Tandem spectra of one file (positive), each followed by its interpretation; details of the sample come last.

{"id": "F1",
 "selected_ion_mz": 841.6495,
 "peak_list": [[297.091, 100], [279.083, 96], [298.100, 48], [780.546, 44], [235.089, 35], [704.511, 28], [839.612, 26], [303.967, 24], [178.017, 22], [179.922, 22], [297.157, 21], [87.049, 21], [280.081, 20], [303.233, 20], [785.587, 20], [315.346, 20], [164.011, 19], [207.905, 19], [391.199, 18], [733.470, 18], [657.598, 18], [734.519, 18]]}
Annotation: Neutral losses: C4H8 to 785.587. No confident formula. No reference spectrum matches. tR 766 s.

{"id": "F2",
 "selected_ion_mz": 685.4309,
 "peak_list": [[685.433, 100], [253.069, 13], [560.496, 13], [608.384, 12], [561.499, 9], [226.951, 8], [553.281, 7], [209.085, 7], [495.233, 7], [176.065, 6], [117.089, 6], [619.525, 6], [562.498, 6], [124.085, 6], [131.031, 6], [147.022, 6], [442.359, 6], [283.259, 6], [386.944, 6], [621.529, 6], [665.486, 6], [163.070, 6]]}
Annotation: The ion is C42H63NaO4P+. Another ion of the same compound would help confirm this. tR 775 s.

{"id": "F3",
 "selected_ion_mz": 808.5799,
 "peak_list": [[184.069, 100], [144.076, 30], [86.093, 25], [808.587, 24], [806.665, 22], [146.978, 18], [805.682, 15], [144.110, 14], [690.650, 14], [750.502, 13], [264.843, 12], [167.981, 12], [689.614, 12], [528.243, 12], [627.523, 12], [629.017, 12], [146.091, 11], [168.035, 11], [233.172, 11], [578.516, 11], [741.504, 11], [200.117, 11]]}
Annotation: Ion formula probably C44H84NNaO8P+. A better scan would help confirm this. tR 778 s.

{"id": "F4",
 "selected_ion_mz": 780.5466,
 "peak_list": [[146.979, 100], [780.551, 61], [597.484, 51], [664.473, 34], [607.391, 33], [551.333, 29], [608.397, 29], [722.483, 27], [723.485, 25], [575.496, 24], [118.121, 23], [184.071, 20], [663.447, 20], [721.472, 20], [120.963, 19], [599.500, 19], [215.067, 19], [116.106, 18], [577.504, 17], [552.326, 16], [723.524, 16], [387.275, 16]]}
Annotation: Ion formula probably C42H80NNaO8P+. A better scan would help confirm this. tR 780 s.
Annotated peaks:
  116.106 = C6H14NO+
  118.121 = C6H16NO+
  721.472 = C39H71NaO8P+ loss of C3H9N
  723.485 = C39H73NaO8P+ loss of C3H7N
  780.551 = C42H80NNaO8P+ precursor

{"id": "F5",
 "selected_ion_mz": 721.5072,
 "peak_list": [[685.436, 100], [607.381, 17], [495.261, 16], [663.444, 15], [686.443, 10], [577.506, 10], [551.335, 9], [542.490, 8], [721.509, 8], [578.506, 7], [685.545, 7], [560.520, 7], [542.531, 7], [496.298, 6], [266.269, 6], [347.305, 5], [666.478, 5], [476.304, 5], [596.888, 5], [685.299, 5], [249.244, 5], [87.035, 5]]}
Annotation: Ion formula probably C44H70N2O4P+. Another ion of the same compound would help confirm this. Some main peaks are unassigned, so the spectrum may be mixed. tR 781 s.

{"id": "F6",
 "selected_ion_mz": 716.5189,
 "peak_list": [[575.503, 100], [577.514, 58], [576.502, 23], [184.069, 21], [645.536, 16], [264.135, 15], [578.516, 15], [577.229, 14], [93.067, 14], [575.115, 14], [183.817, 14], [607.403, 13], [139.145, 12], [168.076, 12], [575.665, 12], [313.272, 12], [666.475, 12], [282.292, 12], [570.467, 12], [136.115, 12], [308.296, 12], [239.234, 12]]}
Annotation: Ion formula probably C39H75NO8P+. tR 786 s.
Annotated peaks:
  264.135 = C11H23NO4P+
  308.296 = C20H38NO+
  313.272 = C19H37O3+
  570.467 = C33H65NO4P+ loss of C6H10O4
  575.503 = C37H67O4+ loss of C2H8NO4P

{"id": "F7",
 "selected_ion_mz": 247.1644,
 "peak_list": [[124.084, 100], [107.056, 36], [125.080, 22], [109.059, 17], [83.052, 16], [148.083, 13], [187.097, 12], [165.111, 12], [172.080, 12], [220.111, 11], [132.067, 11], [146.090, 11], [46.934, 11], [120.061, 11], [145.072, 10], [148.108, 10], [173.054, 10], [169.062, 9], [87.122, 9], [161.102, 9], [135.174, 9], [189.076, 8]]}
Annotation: Ion formula probably C12H19N6+. A better scan would help confirm this. Some main peaks are unassigned, so the spectrum may be mixed. tR 789 s.

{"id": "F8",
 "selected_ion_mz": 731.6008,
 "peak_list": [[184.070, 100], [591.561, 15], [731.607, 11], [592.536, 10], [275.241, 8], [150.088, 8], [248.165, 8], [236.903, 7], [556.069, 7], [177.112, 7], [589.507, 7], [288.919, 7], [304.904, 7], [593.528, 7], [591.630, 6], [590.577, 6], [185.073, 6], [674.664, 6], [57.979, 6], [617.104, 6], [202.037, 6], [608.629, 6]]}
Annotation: The ion is C41H84N2O6P+. A better scan would help confirm this. tR 801 s.

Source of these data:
Species named by the depositors: Homo sapiens
Acquired on: maXis
Study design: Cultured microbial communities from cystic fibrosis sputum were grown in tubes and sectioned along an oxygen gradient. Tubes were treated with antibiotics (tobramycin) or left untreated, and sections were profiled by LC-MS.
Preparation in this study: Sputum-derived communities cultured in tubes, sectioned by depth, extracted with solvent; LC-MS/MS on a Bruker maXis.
Treatment: tobramycin
Material: sputum culture section
Study: 3D WinCF Tubes
